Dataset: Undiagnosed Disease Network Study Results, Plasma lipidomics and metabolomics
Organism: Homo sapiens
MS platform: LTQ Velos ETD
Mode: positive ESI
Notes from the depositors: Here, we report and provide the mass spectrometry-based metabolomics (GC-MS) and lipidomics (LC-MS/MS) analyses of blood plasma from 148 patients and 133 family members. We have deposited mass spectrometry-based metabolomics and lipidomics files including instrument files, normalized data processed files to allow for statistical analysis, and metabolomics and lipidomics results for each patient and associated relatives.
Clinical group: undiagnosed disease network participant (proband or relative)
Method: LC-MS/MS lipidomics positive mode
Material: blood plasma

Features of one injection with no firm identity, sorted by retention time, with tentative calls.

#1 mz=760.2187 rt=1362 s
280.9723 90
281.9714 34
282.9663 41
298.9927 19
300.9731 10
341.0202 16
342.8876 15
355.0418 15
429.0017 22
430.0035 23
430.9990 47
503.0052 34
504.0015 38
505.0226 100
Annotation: Reads as siloxane background ion. This scan alone may not settle the call.

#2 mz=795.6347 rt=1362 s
146.9819 12 C2H5NaO4P+
612.5697 100
736.5618 47 C41H80NNaO6P+ (C3H9N lost)
795.6362 4 precursor
Annotation: Ion C44H89N2NaO6P+, likely [M+Na]+ of C44H89N2O6P; structure open. Likely class: Sphingolipids.

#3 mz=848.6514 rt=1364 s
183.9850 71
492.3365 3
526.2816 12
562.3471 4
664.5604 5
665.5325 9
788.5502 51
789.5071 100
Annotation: Ion formula probably C50H91NO7P+. This scan alone may not settle the call. Some main peaks are unassigned, so the spectrum may be mixed.

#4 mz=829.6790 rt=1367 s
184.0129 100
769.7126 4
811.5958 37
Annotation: Ion formula probably C47H94N2O7P+. This scan alone may not settle the call.

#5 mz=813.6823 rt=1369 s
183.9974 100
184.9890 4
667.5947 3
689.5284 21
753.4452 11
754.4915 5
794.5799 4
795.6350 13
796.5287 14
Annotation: Ion formula probably C47H94N2O6P+. This scan alone may not settle the call. Some main peaks are unassigned, so the spectrum may be mixed.

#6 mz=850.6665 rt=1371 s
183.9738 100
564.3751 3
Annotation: Ion formula probably C50H93NO7P+. Some main peaks are unassigned, so the spectrum may be mixed.

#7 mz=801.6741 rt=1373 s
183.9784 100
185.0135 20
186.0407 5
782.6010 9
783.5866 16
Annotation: A weak lead: SM 41:2;O2, C46H91N2O6P, [M+H]+. The selected precursor is its M+2 isotope peak.

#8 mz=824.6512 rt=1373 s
184.0428 100
764.6124 17
765.5806 13 C45H82O7P+ (C3H9N lost)
824.6426 16
Annotation: Ion formula probably C48H91NO7P+. This scan alone may not settle the call.

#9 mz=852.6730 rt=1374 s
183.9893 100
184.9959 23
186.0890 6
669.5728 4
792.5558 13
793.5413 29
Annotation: Ion formula probably C50H93NO7P+. The selected precursor is its M+2 isotope peak.

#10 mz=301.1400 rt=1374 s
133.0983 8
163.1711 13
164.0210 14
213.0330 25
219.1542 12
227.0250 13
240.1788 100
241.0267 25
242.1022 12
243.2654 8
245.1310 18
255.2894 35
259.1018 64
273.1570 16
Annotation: Ion formula probably C16H22NaO4+. This scan alone may not settle the call. Some main peaks are unassigned, so the spectrum may be mixed.

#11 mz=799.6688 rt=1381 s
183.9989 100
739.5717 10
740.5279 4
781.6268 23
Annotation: Ion formula C46H92N2O6P+; adduct and structure open. This scan alone may not settle the call.

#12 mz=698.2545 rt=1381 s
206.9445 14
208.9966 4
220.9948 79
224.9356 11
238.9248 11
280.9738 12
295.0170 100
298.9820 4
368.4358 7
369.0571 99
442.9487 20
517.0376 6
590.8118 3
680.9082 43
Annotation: Reads as siloxane background ion. This scan alone may not settle the call.

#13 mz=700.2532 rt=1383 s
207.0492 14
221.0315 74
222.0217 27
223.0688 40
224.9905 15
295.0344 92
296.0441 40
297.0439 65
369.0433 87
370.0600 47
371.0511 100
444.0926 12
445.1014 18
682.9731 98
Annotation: Reads as siloxane background ion. This scan alone may not settle the call.

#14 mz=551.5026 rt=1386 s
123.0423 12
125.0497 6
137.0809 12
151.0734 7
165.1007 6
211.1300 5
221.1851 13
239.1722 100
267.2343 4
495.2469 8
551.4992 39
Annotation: Ion formula C35H67O4+; adduct and structure open. This scan alone may not settle the call. Some main peaks are unassigned, so the spectrum may be mixed.

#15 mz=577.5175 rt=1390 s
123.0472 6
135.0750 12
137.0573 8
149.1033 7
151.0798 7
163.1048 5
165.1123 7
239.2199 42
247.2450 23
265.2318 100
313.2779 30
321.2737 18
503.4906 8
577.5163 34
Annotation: Ion formula C37H69O4+; adduct and structure open. This scan alone may not settle the call. Some main peaks are unassigned, so the spectrum may be mixed.

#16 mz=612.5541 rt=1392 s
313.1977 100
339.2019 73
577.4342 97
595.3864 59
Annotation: Ion formula probably C37H74NO5+. This scan alone may not settle the call. Some main peaks are unassigned, so the spectrum may be mixed.

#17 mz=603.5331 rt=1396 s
135.0359 9
149.0690 8
151.0744 5 C9H11O2+
163.0913 4
165.1376 5
247.2088 28
265.2518 100 C18H33O+
321.2586 21 C24H33+
339.2687 43
511.4618 5
529.4723 31
547.4554 7
585.4957 3
Annotation: Ion formula probably C39H71O4+.

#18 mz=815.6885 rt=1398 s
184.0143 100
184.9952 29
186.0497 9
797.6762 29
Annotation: Ion formula probably C47H94N2O6P+. The selected precursor is its M+2 isotope peak.

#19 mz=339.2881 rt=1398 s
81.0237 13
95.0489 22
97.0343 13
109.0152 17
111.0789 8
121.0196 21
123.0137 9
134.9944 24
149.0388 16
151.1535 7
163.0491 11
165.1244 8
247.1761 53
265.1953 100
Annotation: Ion formula C21H39O3+; adduct and structure open. This scan alone may not settle the call. Some main peaks are unassigned, so the spectrum may be mixed.

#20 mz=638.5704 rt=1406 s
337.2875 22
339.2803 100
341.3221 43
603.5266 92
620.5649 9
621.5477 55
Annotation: Ion formula probably C39H76NO5+.

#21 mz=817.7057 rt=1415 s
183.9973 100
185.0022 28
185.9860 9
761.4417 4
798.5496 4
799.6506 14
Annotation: Ion formula probably C47H96N2O6P+. The selected precursor is its M+2 isotope peak.

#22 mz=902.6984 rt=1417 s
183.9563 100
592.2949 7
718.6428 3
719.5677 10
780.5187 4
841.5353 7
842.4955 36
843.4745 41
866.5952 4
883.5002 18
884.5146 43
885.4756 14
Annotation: Ion formula probably C54H97NO7P+. This scan alone may not settle the call.

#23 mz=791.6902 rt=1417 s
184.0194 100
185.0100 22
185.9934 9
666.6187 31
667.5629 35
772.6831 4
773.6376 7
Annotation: Ion formula probably C45H94N2O6P+. The selected precursor is its M+2 isotope peak.

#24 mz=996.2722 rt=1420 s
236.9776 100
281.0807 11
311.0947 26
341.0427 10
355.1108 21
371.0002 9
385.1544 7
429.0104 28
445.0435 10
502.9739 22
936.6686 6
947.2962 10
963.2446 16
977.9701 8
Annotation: Reads as siloxane background ion. This scan alone may not settle the call.

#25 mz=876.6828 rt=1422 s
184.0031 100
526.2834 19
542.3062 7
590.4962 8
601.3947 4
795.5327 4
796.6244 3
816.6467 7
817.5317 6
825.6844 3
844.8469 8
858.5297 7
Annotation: Probably PC O-44:6, C52H94NO7P, as [M+H]+. This scan alone may not settle the call.

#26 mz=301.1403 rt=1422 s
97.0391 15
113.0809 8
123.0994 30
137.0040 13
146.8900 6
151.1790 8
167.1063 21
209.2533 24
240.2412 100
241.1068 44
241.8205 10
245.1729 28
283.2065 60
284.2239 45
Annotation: Ion formula C16H22NaO4+; adduct and structure open. Another ion of the same compound would help confirm this. Some main peaks are unassigned, so the spectrum may be mixed.

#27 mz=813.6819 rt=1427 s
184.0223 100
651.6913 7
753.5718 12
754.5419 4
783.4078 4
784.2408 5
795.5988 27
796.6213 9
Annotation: Ion formula probably C47H94N2O6P+. This scan alone may not settle the call.

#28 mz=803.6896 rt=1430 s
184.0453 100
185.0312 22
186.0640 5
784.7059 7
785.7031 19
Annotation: Ion formula probably C46H94N2O6P+. The selected precursor is its M+2 isotope peak.

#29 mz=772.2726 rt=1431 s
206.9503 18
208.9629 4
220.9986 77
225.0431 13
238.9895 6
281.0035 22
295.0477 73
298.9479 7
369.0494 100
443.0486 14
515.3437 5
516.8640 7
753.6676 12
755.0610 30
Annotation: Reads as siloxane background ion. This scan alone may not settle the call.
